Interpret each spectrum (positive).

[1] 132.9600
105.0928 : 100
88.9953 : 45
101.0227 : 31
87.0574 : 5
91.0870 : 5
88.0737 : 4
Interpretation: Likely inorganic or metal-containing ion. A better scan would help confirm this. Eluted at 10.9 min.

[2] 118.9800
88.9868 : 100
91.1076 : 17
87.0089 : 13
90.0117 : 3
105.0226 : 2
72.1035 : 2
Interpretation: Likely inorganic or metal-containing ion. A better scan would help confirm this. Eluted at 10.9 min.

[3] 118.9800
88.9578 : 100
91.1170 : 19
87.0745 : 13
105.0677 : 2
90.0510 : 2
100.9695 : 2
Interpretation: Likely inorganic or metal-containing ion. A better scan would help confirm this. Eluted at 11.0 min.

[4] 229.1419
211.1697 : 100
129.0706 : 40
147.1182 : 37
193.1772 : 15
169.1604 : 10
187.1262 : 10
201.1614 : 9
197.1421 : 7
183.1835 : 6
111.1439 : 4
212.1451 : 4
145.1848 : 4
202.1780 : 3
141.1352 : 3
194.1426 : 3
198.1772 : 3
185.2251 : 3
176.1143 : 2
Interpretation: Ion formula probably C12H21O4+. A better scan would help confirm this. Some main peaks are unassigned, so the spectrum may be mixed. Eluted at 10.9 min.

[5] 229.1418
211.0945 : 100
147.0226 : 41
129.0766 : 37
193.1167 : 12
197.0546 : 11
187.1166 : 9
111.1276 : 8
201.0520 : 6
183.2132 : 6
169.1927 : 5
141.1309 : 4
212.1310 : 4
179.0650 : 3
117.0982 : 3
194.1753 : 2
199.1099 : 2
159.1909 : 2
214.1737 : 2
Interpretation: Ion formula probably C12H21O4+. A better scan would help confirm this. Some main peaks are unassigned, so the spectrum may be mixed. Eluted at 10.9 min.

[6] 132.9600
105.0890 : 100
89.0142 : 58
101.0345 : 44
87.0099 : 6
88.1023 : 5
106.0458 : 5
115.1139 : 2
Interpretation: Likely inorganic or metal-containing ion. A better scan would help confirm this. Eluted at 10.9 min.

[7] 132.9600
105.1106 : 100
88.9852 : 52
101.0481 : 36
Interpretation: Likely inorganic or metal-containing ion. A better scan would help confirm this. Eluted at 10.9 min.

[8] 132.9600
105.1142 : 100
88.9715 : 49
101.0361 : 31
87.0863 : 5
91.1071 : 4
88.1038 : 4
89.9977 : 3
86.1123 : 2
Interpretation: Likely inorganic or metal-containing ion. A better scan would help confirm this. Eluted at 11.0 min.

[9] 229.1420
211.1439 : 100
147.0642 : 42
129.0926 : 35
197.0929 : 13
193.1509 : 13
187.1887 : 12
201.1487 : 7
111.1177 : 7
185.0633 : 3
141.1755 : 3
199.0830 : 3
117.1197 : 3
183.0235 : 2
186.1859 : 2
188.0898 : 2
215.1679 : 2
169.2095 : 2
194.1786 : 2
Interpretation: Ion formula probably C12H21O4+. A better scan would help confirm this. Some main peaks are unassigned, so the spectrum may be mixed. Eluted at 10.9 min.

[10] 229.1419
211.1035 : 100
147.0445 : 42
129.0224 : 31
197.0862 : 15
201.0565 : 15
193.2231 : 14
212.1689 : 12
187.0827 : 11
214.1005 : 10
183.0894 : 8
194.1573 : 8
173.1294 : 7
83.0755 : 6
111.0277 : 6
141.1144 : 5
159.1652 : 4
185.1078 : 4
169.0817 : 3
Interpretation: Ion formula probably C12H21O4+. A better scan would help confirm this. Some main peaks are unassigned, so the spectrum may be mixed. Eluted at 11.0 min.

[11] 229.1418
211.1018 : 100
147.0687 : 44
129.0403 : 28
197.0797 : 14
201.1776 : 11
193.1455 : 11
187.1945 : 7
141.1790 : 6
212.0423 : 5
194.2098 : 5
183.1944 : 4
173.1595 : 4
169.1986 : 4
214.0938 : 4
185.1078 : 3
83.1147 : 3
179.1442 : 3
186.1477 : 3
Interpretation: Ion formula probably C12H21O4+. A better scan would help confirm this. Some main peaks are unassigned, so the spectrum may be mixed. Eluted at 11.0 min.

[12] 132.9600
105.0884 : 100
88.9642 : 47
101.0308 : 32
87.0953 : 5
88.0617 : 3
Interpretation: Likely inorganic or metal-containing ion. A better scan would help confirm this. Eluted at 11.0 min.

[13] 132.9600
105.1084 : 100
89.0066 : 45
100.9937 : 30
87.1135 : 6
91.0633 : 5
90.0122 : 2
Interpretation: Likely inorganic or metal-containing ion. A better scan would help confirm this. Eluted at 10.9 min.

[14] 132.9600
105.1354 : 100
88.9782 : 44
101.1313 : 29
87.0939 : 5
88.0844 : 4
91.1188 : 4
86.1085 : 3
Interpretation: Likely inorganic or metal-containing ion. A better scan would help confirm this. Eluted at 10.9 min.

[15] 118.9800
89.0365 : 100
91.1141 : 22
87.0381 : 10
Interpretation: Likely inorganic or metal-containing ion. A better scan would help confirm this. Eluted at 10.9 min.

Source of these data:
Sample origin: Homo sapiens
MS platform: LTQ Orbitrap Velos (Thermo Scientific)
This injection: material: maternal plasma
Data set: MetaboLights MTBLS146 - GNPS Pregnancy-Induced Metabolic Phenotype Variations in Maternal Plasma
